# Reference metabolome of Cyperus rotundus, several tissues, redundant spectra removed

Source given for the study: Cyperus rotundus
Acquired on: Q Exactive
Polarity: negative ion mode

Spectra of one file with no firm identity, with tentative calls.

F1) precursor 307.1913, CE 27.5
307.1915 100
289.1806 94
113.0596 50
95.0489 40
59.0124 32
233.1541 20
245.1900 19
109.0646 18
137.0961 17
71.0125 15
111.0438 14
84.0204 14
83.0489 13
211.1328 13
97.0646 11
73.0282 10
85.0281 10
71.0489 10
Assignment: Neutral losses: H2O to 289.1806.

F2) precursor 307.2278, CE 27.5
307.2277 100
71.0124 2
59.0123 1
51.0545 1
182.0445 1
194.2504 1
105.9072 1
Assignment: Best ion formula, uncertain: C19H31O3-.

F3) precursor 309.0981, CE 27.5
309.0981 100 precursor
265.1079 52 C14H17O5-
163.0393 31 C9H7O3-
164.0470 30 C9H8O3-•
193.0500 28 C10H9O4-
134.0364 27 C8H6O2-•
233.0817 19 C13H13O4-
207.0656 18 C11H11O4-
177.0551 16 C10H9O3-
179.0706 15 C10H11O3-
136.0523 13 C8H8O2-•
85.0283 11
162.0315 9 C9H6O3-•
59.0126 8
192.0423 7 C10H8O4-•
115.0390 7
67.0175 6
161.0235 6 C9H5O3-
Assignment: Best ion formula, uncertain: C15H17O7-.

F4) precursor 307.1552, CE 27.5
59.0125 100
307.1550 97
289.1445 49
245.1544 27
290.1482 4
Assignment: Composition C17H23O5-; not identified further.

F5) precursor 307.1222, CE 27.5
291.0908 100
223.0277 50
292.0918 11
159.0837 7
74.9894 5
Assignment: Ranked ion formulas (unconfirmed): C13H23O6S-, score 0.13.

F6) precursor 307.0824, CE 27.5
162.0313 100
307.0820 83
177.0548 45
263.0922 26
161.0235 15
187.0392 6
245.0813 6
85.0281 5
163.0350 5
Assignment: C15H15O7-; most likely C15H16O7 as [M-H]-. No structure assigned.

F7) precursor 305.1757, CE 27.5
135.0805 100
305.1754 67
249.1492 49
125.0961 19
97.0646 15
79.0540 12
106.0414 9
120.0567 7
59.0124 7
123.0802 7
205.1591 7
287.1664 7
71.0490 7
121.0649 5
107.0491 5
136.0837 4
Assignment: By mass alone: 120.0567 C6H6N3-, 106.0414 C5H4N3-.

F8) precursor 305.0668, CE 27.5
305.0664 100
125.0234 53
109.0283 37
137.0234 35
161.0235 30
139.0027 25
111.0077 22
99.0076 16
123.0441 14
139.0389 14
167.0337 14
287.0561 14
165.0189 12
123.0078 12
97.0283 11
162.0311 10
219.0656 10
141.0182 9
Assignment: Composition C15H13O7-; not identified further.

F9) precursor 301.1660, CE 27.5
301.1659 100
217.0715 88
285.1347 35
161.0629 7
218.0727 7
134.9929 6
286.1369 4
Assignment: Ranked ion formulas (unconfirmed): C15H25O6-, score 0.59. If right, neutral C15H26O6, [M-H]-. Under C15H25O6-: main product ions: 285.1347 C14H21O6-, 217.0715 C9H13O6-, 134.9929 C3H3O6-.

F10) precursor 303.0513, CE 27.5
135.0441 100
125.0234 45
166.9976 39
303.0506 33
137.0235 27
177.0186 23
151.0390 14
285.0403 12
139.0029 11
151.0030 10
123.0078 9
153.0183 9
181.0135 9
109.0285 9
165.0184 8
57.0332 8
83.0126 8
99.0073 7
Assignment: Composition C15H11O7-; not identified further.

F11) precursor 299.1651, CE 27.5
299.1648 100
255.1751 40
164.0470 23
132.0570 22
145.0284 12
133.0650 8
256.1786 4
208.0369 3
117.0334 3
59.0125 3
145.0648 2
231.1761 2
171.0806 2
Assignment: Neutral losses: CO2 to 255.1751.

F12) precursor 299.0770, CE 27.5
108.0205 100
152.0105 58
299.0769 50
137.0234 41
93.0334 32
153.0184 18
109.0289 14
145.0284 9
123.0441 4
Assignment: Neutral losses: C6H10O4 to 153.0184, C6H10O5 to 137.0234. By mass alone: 108.0205 C4H2N3O-.

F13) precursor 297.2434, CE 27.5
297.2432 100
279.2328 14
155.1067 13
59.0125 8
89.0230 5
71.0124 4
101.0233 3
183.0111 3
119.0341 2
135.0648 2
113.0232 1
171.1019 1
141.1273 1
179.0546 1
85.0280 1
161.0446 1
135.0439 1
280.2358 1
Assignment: C18H33O3-; most likely C18H34O3 as [M-H]-. No structure assigned.

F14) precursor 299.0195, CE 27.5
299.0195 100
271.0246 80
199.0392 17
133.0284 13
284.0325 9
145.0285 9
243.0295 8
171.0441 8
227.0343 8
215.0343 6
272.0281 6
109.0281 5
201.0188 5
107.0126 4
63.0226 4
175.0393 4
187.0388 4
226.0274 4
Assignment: Neutral losses: CO to 271.0246.

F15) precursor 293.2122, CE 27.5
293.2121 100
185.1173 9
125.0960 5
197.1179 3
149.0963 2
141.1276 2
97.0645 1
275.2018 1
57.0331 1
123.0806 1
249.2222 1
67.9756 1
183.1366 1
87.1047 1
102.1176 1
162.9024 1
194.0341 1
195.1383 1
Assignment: Neutral losses: H2O to 275.2018, CO2 to 249.2222.

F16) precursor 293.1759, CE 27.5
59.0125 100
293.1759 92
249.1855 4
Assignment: C17H25O4-; most likely C17H26O4 as [M-H]-. No structure assigned.

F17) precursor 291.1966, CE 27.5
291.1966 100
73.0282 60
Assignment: Best ion formula, uncertain: C18H27O3-.

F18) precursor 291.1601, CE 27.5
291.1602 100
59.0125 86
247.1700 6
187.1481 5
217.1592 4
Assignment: C17H23O4-; most likely C17H24O4 as [M-H]-. No structure assigned.

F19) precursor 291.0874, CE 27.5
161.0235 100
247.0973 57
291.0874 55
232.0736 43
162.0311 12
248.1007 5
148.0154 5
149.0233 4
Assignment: C15H15O6-; most likely C15H16O6 as [M-H]-. No structure assigned.

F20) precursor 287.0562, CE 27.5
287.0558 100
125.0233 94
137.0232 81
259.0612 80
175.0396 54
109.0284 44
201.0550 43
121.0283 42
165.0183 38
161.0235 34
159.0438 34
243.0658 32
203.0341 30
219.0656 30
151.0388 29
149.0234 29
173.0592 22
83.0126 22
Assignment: Neutral losses: CO to 259.0612, CO2 to 243.0658, C3H2O3 to 201.0550.

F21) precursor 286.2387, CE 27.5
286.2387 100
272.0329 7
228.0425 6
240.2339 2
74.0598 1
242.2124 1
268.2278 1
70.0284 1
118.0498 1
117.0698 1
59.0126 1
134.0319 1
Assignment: Composition C16H32NO3-; not identified further.

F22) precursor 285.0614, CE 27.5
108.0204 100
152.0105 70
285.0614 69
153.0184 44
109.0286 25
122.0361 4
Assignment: Neutral losses: C5H8O4 to 153.0184, C6H8O6 to 109.0286. By mass alone: 108.0204 C4H2N3O-.

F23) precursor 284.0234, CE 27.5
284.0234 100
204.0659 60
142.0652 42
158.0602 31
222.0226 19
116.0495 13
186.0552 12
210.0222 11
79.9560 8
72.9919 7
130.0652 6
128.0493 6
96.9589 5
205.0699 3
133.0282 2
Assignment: Neutral losses: C2H2O3 to 210.0222, SO3 to 204.0659.

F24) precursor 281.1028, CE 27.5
163.0027 100
248.0688 74 C13H12O5-•
281.1030 69 precursor
263.0923 49 C14H15O5-
223.0969 40 C12H15O4-
177.0184 39 C9H5O4-
137.0232 19
59.0125 16
208.0736 12 C11H12O4-•
149.0234 9
151.0390 9
178.0265 7
205.0130 6
249.0717 6
71.0125 5
264.0958 5
101.0232 4
Assignment: C14H17O6-; most likely C14H18O6 as [M-H]-. No structure assigned.

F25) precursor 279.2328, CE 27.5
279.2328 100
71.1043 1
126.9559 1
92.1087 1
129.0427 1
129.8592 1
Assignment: Composition C18H31O2-; not identified further.
